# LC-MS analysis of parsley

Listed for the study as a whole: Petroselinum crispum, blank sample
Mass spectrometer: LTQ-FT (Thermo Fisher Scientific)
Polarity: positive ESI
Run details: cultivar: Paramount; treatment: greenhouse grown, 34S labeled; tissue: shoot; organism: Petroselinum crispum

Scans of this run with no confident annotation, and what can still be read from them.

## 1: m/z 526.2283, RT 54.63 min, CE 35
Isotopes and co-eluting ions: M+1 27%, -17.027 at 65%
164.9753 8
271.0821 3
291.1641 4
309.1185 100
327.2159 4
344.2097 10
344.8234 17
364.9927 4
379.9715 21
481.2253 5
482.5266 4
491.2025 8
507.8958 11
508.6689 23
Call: Ion formula probably C25H36NO11+.

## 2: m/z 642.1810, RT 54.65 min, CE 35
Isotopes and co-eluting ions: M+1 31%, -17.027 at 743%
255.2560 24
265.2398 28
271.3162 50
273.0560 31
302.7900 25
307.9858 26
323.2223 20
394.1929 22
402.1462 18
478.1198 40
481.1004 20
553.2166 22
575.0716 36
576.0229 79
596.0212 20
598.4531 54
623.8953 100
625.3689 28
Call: Ion formula probably C31H32NO14+. This ion alone may not settle the call. Much of the strong signal is not assigned to this ion.

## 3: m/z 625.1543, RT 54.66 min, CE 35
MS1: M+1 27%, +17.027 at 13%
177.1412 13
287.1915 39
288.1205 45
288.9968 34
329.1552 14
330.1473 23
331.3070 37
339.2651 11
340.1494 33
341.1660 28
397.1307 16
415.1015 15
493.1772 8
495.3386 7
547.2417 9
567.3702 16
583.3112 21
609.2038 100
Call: Ion formula probably C31H29O14+. This scan alone may not settle the call. Much of the strong signal is not assigned to this ion.

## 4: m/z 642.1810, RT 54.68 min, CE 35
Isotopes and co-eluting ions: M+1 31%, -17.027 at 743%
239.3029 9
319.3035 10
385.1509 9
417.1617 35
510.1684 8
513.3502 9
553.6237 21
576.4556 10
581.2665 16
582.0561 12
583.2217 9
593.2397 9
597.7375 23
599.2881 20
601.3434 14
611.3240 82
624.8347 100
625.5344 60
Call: Ion formula probably C31H32NO14+. This ion alone may not settle the call. Much of the strong signal is not assigned to this ion.

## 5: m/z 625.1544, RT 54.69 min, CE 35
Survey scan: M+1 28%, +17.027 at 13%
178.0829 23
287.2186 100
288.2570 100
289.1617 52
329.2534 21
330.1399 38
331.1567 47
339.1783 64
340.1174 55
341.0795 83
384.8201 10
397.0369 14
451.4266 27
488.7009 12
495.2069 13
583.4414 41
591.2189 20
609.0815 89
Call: Ion formula probably C31H29O14+. This scan alone may not settle the call. Much of the strong signal is not assigned to this ion.

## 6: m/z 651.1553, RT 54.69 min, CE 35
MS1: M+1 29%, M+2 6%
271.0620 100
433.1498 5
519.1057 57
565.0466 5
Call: Composition C29H31O17+; not identified further. This scan alone may not settle the call.

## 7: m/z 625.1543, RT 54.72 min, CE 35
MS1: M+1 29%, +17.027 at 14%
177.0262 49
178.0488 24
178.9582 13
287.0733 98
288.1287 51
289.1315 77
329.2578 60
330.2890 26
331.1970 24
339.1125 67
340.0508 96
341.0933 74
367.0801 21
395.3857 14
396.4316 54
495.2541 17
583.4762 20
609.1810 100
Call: Ion formula probably C31H29O14+. This scan alone may not settle the call. Much of the strong signal is not assigned to this ion.

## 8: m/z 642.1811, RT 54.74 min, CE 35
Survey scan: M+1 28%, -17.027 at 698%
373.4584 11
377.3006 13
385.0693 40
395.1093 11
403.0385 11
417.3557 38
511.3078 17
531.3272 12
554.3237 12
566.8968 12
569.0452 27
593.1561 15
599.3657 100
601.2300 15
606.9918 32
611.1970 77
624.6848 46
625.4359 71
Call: Ion formula probably C31H32NO14+. This ion alone may not settle the call. Much of the strong signal is not assigned to this ion.

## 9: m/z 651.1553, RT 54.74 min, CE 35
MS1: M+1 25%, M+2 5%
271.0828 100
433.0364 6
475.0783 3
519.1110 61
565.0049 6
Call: Composition C29H31O17+; not identified further. This scan alone may not settle the call.

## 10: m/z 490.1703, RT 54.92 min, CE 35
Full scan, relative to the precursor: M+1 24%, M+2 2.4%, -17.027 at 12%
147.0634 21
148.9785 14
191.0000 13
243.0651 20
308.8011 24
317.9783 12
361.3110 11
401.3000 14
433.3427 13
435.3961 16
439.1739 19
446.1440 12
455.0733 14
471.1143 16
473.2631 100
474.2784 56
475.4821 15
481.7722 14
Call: Ion formula probably C24H28NO10+. This scan alone may not settle the call. Much of the strong signal is not assigned to this ion.

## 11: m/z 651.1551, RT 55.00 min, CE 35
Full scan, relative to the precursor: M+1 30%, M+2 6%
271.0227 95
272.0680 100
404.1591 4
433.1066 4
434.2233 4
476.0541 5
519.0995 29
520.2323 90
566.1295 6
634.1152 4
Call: Composition C29H31O17+; not identified further. This scan alone may not settle the call.

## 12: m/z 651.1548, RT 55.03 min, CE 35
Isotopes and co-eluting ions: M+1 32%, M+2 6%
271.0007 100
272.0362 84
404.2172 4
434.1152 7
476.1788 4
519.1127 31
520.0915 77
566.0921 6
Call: Mass differences fit C5H8O4 to 519.1127. Composition C29H31O17+; not identified further. This scan alone may not settle the call.

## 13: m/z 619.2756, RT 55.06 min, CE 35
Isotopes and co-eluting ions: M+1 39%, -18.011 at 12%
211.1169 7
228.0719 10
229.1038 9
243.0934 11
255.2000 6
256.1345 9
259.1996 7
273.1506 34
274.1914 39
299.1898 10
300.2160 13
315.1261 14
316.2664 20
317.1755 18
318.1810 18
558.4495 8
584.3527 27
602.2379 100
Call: Candidate ion formulas, none certain: C34H40FN4O4S+, score 0.15.

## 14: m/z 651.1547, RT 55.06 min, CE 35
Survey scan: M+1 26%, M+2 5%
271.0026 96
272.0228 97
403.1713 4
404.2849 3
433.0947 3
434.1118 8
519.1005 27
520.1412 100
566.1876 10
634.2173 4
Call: Composition C29H31O17+; not identified further. This scan alone may not settle the call.

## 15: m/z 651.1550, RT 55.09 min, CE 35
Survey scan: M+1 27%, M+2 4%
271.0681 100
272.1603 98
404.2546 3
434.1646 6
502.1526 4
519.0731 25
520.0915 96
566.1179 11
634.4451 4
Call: Composition C29H31O17+; not identified further. This scan alone may not settle the call.

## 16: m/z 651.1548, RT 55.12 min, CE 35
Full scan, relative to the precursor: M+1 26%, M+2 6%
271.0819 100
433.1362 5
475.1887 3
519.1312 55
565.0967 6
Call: Composition C29H31O17+; not identified further. This scan alone may not settle the call.

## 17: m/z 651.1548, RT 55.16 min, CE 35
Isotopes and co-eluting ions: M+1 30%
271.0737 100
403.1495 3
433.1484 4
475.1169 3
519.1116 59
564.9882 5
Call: Mass differences fit C5H8O4 to 519.1116. Composition C29H31O17+; not identified further. This scan alone may not settle the call.

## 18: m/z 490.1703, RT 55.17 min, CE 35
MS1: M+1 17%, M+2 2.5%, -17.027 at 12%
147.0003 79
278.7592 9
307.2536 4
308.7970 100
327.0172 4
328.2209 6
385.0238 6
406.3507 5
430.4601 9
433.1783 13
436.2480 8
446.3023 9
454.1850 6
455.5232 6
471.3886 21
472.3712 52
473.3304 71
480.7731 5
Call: Ion formula probably C24H28NO10+. This scan alone may not settle the call. Much of the strong signal is not assigned to this ion.

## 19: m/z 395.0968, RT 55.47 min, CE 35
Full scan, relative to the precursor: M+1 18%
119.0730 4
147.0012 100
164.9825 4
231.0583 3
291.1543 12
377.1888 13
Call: Composition C18H19O10+; not identified further. This scan alone may not settle the call. Much of the strong signal is not assigned to this ion.

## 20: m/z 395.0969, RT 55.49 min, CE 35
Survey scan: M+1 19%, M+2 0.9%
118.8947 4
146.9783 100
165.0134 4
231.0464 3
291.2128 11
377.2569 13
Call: Composition C18H19O10+; not identified further. This scan alone may not settle the call. Much of the strong signal is not assigned to this ion.

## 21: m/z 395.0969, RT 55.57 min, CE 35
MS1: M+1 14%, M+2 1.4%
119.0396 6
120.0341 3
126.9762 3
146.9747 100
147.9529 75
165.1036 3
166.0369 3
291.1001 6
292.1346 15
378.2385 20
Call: Composition C18H19O10+; not identified further. This scan alone may not settle the call. Much of the strong signal is not assigned to this ion.

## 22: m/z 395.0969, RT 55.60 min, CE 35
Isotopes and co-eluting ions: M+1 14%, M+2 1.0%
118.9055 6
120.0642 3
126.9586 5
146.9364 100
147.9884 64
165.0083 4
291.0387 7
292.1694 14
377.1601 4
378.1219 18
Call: Composition C18H19O10+; not identified further. This scan alone may not settle the call. Much of the strong signal is not assigned to this ion.

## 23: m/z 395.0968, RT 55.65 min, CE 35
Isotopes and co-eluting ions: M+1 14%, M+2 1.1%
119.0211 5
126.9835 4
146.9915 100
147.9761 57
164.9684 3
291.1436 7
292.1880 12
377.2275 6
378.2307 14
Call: Likely formula C18H20O11 ([M+H-H2O]+, ion C18H19O10+). This scan alone may not settle the call.
Candidates for C18H20O11 [M+H-H2O]+, with the chance of each: O=C(O)CC(=O)OCC1OC(O)C(OC(=O)C=Cc2ccc(O)cc2)C(O)C1O (in silico) 0.13 | not listed 0.87

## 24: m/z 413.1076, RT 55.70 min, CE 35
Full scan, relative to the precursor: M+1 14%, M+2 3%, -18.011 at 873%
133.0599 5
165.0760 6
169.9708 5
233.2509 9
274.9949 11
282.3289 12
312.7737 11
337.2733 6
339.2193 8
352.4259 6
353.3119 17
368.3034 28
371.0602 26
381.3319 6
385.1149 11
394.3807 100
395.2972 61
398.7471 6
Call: Mass differences fit C3H6 to 371.0602. Ion formula probably C18H21O11+. This ion alone may not settle the call. Much of the strong signal is not assigned to this ion.

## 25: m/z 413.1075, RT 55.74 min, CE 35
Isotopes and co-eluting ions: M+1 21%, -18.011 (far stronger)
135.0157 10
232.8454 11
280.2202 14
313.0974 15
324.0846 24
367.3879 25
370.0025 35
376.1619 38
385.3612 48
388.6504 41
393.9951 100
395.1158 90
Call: Ion formula probably C18H21O11+. This ion alone may not settle the call. Much of the strong signal is not assigned to this ion.
